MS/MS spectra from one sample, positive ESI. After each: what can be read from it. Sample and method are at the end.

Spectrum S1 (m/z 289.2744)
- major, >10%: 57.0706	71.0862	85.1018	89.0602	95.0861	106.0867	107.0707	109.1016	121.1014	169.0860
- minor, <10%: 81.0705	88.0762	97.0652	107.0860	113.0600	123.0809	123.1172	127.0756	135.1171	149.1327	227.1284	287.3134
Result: Ion C17H37O3+, likely [M+H]+ of C17H36O3; structure open. It comes off at 670 s.
Chance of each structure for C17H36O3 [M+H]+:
- 2-(2-tridecoxyethoxy)ethanol, CCCCCCCCCCCCCOCCOCCO 0.27
- other 0.73
Annotated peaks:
- 149.1327: C11H17+
- 135.1171: C10H15+
- 123.1172: C9H15+
- 121.1014: C9H13+
- 109.1016: C8H13+
- 107.0860: C8H11+
- 107.0707: C4H11O3+
- 97.0652: C6H9O+
- 95.0861: C7H11+
- 85.1018: C6H13+
- 81.0705: C6H9+
- 71.0862: C5H11+
- 57.0706: C4H9+

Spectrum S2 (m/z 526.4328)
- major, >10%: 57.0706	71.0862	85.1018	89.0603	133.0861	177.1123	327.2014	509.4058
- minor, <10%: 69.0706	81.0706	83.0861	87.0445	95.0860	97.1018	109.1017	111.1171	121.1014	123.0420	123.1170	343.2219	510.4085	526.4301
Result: Ion C27H60NO8+, likely [M+NH4]+ of C27H56O8; structure open. Likely class: Organooxygen compounds. It comes off at 668 s.
Chance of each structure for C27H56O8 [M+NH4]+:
- CCCCCCCCCCCCCOCCOCCOCCOCCOCCOCCOCCO 0.19
- CCCCCCCCCCCC(C)OCCOCCOCCOCCOCCOCCOCCO (in silico) 0.10
- other 0.71
Annotated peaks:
- 526.4301: precursor
- 509.4058: C27H57O8+
- 327.2014: C14H31O8+
- 123.1170: C9H15+
- 121.1014: C9H13+
- 111.1171: C8H15+
- 109.1017: C8H13+
- 97.1018: C7H13+
- 95.0860: C7H11+
- 87.0445: C4H7O2+
- 85.1018: C6H13+
- 83.0861: C6H11+
- 81.0706: C6H9+
- 71.0862: C5H11+
- 69.0706: C5H9+
- 57.0706: C4H9+

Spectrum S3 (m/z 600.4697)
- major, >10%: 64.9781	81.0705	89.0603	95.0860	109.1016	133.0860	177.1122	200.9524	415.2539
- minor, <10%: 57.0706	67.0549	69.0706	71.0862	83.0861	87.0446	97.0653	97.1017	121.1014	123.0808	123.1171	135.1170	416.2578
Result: Likely Polidocanol, CCCCCCCCCCCCOCCOCCOCCOCCOCCOCCOCCOCCOCCO or a close isomer (C30H62O10, [M+NH4]+). It comes off at 670 s.
Chance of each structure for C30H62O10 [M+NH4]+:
- Polidocanol, CCCCCCCCCCCCOCCOCCOCCOCCOCCOCCOCCOCCOCCO 0.77
- CCCCCCCCCCCCC(O)COCCOCCOCCOCCOCCOCCOCCOCCO 0.03
- other 0.20
Annotated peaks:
- 415.2539: C18H39O10+
- 177.1122: C8H17O4+
- 135.1170: C10H15+
- 133.0860: C6H13O3+
- 123.1171: C9H15+
- 123.0808: C8H11O+
- 121.1014: C9H13+
- 109.1016: C8H13+
- 97.1017: C7H13+
- 97.0653: C6H9O+
- 95.0860: C7H11+
- 89.0603: C4H9O2+
- 87.0446: C4H7O2+
- 83.0861: C6H11+
- 81.0705: C6H9+
- 71.0862: C5H11+
- 69.0706: C5H9+
- 67.0549: C5H7+
- 57.0706: C4H9+

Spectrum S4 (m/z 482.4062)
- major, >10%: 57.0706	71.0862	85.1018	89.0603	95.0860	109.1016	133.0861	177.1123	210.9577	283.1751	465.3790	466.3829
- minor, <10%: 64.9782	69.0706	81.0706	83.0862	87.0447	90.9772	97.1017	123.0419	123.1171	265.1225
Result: Ion C25H56NO7+, likely [M+NH4]+ of C25H52O7; structure open. It comes off at 667 s.
Chance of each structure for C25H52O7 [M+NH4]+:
- CCCCCCCCCCCCCOCCOCCOCCOCCOCCOCCO 0.13
- CCCCCCCCCCCC(C)OCCOCCOCCOCCOCCOCCO (in silico) 0.07
- other 0.80
Annotated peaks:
- 465.3790: C25H53O7+
- 283.1751: C12H27O7+
- 123.1171: C9H15+
- 109.1016: C8H13+
- 97.1017: C7H13+
- 95.0860: C7H11+
- 87.0447: C4H7O2+
- 85.1018: C6H13+
- 83.0862: C6H11+
- 81.0706: C6H9+
- 71.0862: C5H11+
- 69.0706: C5H9+
- 57.0706: C4H9+

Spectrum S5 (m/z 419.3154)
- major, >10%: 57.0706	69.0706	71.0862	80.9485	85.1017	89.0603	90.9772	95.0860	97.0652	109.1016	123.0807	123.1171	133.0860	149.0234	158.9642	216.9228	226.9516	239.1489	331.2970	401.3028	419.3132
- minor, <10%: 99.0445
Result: Small ions: 133.0860 C6H13O3+, 123.1171 C9H15+, 123.0807 C8H11O+, 109.1016 C8H13+, 99.0445 C5H7O2+, 97.0652 C6H9O+, 95.0860 C7H11+, 89.0603 C4H9O2+, 85.1017 C6H13+, 71.0862 C5H11+, 69.0706 C5H9+, 57.0706 C4H9+. Possible markers: 133.0860 (polyethylene glycol unit), 89.0603 (polyethylene glycol unit). It comes off at 671 s.

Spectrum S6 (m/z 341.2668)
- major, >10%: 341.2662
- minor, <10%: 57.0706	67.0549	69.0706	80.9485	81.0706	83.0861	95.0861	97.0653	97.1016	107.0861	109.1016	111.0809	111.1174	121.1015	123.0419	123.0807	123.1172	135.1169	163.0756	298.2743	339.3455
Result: The ion is C18H38NaO4+. Another ion of the same compound would help confirm this. It comes off at 668 s.
Annotated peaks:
- 341.2662: precursor
- 135.1169: C10H15+
- 123.1172: C9H15+
- 123.0807: C8H11O+
- 121.1015: C9H13+
- 111.1174: C8H15+
- 111.0809: C7H11O+
- 109.1016: C8H13+
- 107.0861: C8H11+
- 97.1016: C7H13+
- 97.0653: C6H9O+
- 95.0861: C7H11+
- 83.0861: C6H11+
- 81.0706: C6H9+
- 69.0706: C5H9+
- 67.0549: C5H7+
- 57.0706: C4H9+

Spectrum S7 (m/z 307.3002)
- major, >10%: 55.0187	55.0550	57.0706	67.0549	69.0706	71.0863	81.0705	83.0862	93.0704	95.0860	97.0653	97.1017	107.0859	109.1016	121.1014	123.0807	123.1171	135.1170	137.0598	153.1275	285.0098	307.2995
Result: The ion is C21H39O+. It comes off at 681 s.
Annotated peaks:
- 307.2995: precursor
- 153.1275: C10H17O+
- 135.1170: C10H15+
- 123.1171: C9H15+
- 123.0807: C8H11O+
- 121.1014: C9H13+
- 109.1016: C8H13+
- 107.0859: C8H11+
- 97.1017: C7H13+
- 97.0653: C6H9O+
- 95.0860: C7H11+
- 93.0704: C7H9+
- 83.0862: C6H11+
- 81.0705: C6H9+
- 71.0863: C5H11+
- 69.0706: C5H9+
- 67.0549: C5H7+
- 57.0706: C4H9+
- 55.0550: C4H7+
- 55.0187: C3H3O+

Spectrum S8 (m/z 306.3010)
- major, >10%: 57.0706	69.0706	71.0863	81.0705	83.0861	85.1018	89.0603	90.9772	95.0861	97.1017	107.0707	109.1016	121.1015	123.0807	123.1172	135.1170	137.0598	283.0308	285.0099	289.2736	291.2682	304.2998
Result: Ion formula probably C17H40NO3+. Another ion of the same compound would help confirm this. It comes off at 673 s.
Annotated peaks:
- 135.1170: C10H15+
- 123.1172: C9H15+
- 121.1015: C9H13+
- 109.1016: C8H13+
- 107.0707: C4H11O3+
- 97.1017: C7H13+
- 95.0861: C7H11+
- 85.1018: C6H13+
- 83.0861: C6H11+
- 81.0705: C6H9+
- 71.0863: C5H11+
- 69.0706: C5H9+
- 57.0706: C4H9+

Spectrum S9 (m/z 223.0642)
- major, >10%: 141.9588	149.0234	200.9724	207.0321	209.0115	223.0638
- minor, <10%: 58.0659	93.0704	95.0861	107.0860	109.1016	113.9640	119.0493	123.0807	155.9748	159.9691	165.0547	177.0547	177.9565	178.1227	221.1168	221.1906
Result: Small ions: 107.0860 C8H11+, 95.0861 C7H11+, 93.0704 C7H9+, 58.0659 C3H8N+. It comes off at 675 s.

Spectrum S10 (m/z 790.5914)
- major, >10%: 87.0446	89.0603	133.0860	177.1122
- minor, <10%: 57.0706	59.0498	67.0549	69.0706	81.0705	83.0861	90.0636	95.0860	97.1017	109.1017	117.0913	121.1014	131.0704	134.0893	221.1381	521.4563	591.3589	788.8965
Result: Ion C39H84NO14+, likely [M+NH4]+ of C39H80O14; structure open. It comes off at 677 s.
Chance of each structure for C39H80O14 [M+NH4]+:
- CCCCCCCCCCCCCOCCOCCOCCOCCOCCOCCOCCOCCOCCOCCOCCOCCOCCO 0.30
- CCCCCCCCCCCC(C)OCCOCCOCCOCCOCCOCCOCCOCCOCCOCCOCCOCCOCCO (in silico) 0.04
- CC(C)CCCCCCCCCCOCCOCCOCCOCCOCCOCCOCCOCCOCCOCCOCCOCCOCCO 0.04
- other 0.62
Annotated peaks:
- 591.3589: C26H55O14+
- 177.1122: C8H17O4+
- 133.0860: C6H13O3+
- 131.0704: C6H11O3+
- 117.0913: C6H13O2+
- 109.1017: C8H13+
- 95.0860: C7H11+
- 89.0603: C4H9O2+
- 87.0446: C4H7O2+
- 83.0861: C6H11+
- 81.0705: C6H9+
- 59.0498: C3H7O+
- 57.0706: C4H9+

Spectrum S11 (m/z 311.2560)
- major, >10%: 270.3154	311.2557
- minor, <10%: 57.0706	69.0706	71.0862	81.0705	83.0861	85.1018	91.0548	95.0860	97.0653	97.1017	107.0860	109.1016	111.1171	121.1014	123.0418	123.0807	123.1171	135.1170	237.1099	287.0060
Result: Ion C17H36NaO3+, likely [M+Na]+ of C17H36O3; structure open. Another ion of the same compound would help confirm this. It comes off at 671 s.
Annotated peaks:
- 311.2557: precursor
- 135.1170: C10H15+
- 123.1171: C9H15+
- 121.1014: C9H13+
- 111.1171: C8H15+
- 109.1016: C8H13+
- 107.0860: C8H11+
- 97.1017: C7H13+
- 97.0653: C6H9O+
- 95.0860: C7H11+
- 85.1018: C6H13+
- 83.0861: C6H11+
- 81.0705: C6H9+
- 71.0862: C5H11+
- 69.0706: C5H9+
- 57.0706: C4H9+

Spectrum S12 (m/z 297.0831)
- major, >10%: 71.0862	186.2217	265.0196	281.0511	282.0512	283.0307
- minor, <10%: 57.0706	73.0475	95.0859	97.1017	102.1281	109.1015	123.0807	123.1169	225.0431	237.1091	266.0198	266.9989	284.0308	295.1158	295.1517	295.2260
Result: Small ions: 71.0862 C5H11+, 57.0706 C4H9+. It comes off at 676 s.

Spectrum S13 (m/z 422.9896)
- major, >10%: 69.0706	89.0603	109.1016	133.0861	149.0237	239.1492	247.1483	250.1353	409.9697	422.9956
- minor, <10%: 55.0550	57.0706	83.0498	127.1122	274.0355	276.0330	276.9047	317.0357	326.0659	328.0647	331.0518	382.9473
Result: Small ions: 133.0861 C6H13O3+, 127.1122 C8H15O+, 109.1016 C8H13+, 89.0603 C4H9O2+, 83.0498 C5H7O+, 69.0706 C5H9+, 57.0706 C4H9+, 55.0550 C4H7+. Possible markers: 133.0861 (polyethylene glycol unit), 89.0603 (polyethylene glycol unit). It comes off at 680 s.

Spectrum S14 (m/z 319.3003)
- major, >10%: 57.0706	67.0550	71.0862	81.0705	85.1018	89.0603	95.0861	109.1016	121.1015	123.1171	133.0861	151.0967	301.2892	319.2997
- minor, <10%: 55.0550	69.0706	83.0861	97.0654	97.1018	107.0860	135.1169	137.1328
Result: The ion is C22H39O+. Another ion of the same compound would help confirm this. It comes off at 673 s.
Annotated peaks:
- 319.2997: precursor
- 301.2892: C22H37+
- 137.1328: C10H17+
- 135.1169: C10H15+
- 123.1171: C9H15+
- 121.1015: C9H13+
- 109.1016: C8H13+
- 107.0860: C8H11+
- 97.1018: C7H13+
- 97.0654: C6H9O+
- 95.0861: C7H11+
- 85.1018: C6H13+
- 83.0861: C6H11+
- 81.0705: C6H9+
- 71.0862: C5H11+
- 69.0706: C5H9+
- 67.0550: C5H7+
- 57.0706: C4H9+
- 55.0550: C4H7+

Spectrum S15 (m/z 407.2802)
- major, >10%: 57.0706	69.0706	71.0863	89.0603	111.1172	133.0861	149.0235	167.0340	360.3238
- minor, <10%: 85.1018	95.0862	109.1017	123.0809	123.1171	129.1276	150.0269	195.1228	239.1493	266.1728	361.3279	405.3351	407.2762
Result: Ion formula probably C24H39O5+. This spectrum alone may not be enough to confirm it. It comes off at 674 s.
Chance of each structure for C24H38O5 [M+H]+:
- 3-alpha-7-beta-12-keto, CC(CCC(=O)O)C1CCC2C3C(O)CC4CC(O)CCC4(C)C3CC(=O)C12C 0.26
- 3alpha,12beta-Dihydroxy-11-oxo-5beta-cholan-24-oic Acid, CC(CCC(=O)O)C1CCC2C3CCC4CC(O)CCC4(C)C3C(=O)C(O)C12C 0.03
- CC(CCC(=O)O)C1CC(=O)C2C3CCC4CC(O)CCC4(C)C3CC(O)C12C 0.03
- other 0.68
Annotated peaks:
- 407.2762: precursor
- 195.1228: C8H19O5+
- 167.0340: C8H7O4+
- 149.0235: C8H5O3+
- 129.1276: C8H17O+
- 123.1171: C9H15+
- 123.0809: C8H11O+
- 111.1172: C8H15+
- 109.1017: C8H13+
- 95.0862: C7H11+
- 85.1018: C6H13+
- 71.0863: C5H11+
- 69.0706: C5H9+
- 57.0706: C4H9+

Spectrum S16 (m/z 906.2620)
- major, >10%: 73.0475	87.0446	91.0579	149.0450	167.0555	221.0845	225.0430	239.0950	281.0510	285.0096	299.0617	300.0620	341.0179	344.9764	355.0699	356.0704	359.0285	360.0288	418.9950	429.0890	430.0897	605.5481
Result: Small ions: 149.0450 C5H9O5+, 87.0446 C4H7O2+. It comes off at 671 s.

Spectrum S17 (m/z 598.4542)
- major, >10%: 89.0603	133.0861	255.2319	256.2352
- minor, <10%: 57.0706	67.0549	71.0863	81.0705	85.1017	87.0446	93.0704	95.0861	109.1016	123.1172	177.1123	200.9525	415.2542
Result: [M+NH4]+ of C30H60O10; a weak lead is CCCCCCCCCCCCCC(=O)OCCOCCOCCOCCOCCOCCOCCOCCO or something close to it. It comes off at 683 s.
Chance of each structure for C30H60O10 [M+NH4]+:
- CCCCCCCCCCCCCC(=O)OCCOCCOCCOCCOCCOCCOCCOCCO 0.66
- other 0.34
Annotated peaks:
- 255.2319: C16H31O2+
- 133.0861: C6H13O3+
- 95.0861: C7H11+
- 89.0603: C4H9O2+
- 81.0705: C6H9+
- 67.0549: C5H7+

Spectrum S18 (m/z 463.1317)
- major, >10%: 57.0706	64.9781	69.0706	81.0705	91.0579	95.0861	97.0653	109.1016	121.1014	123.0807	123.1171	167.0555	223.0638	224.0638	225.0431	281.0510	285.0096	297.0826	299.0618	300.0620	355.0702	461.3622
Result: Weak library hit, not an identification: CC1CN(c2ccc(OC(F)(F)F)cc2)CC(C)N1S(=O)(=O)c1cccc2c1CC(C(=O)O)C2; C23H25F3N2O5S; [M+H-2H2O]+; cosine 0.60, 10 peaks. Small ions: 123.1171 C9H15+, 123.0807 C8H11O+, 121.1014 C9H13+, 109.1016 C8H13+, 97.0653 C6H9O+, 95.0861 C7H11+, 81.0705 C6H9+, 69.0706 C5H9+, 57.0706 C4H9+. It comes off at 677 s.

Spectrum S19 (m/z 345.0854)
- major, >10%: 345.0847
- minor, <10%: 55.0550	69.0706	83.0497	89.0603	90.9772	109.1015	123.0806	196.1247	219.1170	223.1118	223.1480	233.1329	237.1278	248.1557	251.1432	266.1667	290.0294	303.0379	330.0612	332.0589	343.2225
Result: Neutral losses: C3H6 to 303.0379. Small ions: 123.0806 C8H11O+, 109.1015 C8H13+, 89.0603 C4H9O2+, 83.0497 C5H7O+, 69.0706 C5H9+, 55.0550 C4H7+. It comes off at 667 s.

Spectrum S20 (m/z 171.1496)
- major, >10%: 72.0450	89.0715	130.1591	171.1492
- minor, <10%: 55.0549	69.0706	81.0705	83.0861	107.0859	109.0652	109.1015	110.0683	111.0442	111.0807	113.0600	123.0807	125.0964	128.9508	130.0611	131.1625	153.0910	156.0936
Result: Ion C9H19N2O+, likely [M+H]+ of C9H18N2O; structure open. It comes off at 677 s.
Annotated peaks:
- 171.1492: precursor
- 125.0964: C8H13O+
- 111.0807: C7H11O+
- 109.1015: C8H13+
- 107.0859: C8H11+
- 89.0715: C3H9N2O+
- 83.0861: C6H11+
- 81.0705: C6H9+
- 72.0450: C3H6NO+
- 69.0706: C5H9+
- 55.0549: C4H7+

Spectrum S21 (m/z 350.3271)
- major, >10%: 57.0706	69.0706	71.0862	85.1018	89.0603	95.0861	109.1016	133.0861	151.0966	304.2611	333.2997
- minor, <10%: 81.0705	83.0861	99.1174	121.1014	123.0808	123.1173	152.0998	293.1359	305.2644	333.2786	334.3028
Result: [M+NH4]+ of C19H40O4; a weak lead is 2-[2-(2-tridecoxyethoxy)ethoxy]ethanol, CCCCCCCCCCCCCOCCOCCOCCO or something close to it. Likely class: Organooxygen compounds. It comes off at 669 s.
Chance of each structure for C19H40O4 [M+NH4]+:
- 2-[2-(2-tridecoxyethoxy)ethoxy]ethanol, CCCCCCCCCCCCCOCCOCCOCCO 0.56
- 2-[2-[2-(11-methyldodecoxy)ethoxy]ethoxy]ethanol, CC(C)CCCCCCCCCCOCCOCCOCCO 0.07
- other 0.37
Annotated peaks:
- 151.0966: C6H15O4+
- 123.1173: C9H15+
- 123.0808: C8H11O+
- 121.1014: C9H13+
- 109.1016: C8H13+
- 99.1174: C7H15+
- 95.0861: C7H11+
- 85.1018: C6H13+
- 83.0861: C6H11+
- 81.0705: C6H9+
- 71.0862: C5H11+
- 69.0706: C5H9+
- 57.0706: C4H9+

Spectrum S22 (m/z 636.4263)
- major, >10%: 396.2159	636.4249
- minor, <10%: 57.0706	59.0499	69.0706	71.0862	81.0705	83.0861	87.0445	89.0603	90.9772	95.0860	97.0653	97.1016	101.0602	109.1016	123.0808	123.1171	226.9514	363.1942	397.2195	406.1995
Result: Tentative formulas, best first: C32H63NO9P+ (87% of fragment height). The first would be C32H62NO9P as [M+H]+. Under C32H63NO9P+: assigned ions: 406.1995 C18H33NO7P+, 396.2159 C17H35NO7P+, 363.1942 C17H32O6P+, 123.1171 C9H15+, 123.0808 C8H11O+, 109.1016 C8H13+, 101.0602 C5H9O2+, 97.1016 C7H13+, 97.0653 C6H9O+, 95.0860 C7H11+, 87.0445 C4H7O2+, 83.0861 C6H11+, 81.0705 C6H9+, 71.0862 C5H11+, 69.0706 C5H9+, 59.0499 C3H7O+, 57.0706 C4H9+. It comes off at 677 s.

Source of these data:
Mass spectrometer: Q Exactive HF-X
Study design: Interlaboratory comparison of LC-MS analysis of marine dissolved organic matter and algal extracts. Runs are replicate injections of DOM samples and blanks from one lab in positive mode.
Sample metadata: run type: blank; method: positive mode, MS2, Q Exactive HF-X
Title: DOM Interlab-LCMS 2021 - lab 18
Repository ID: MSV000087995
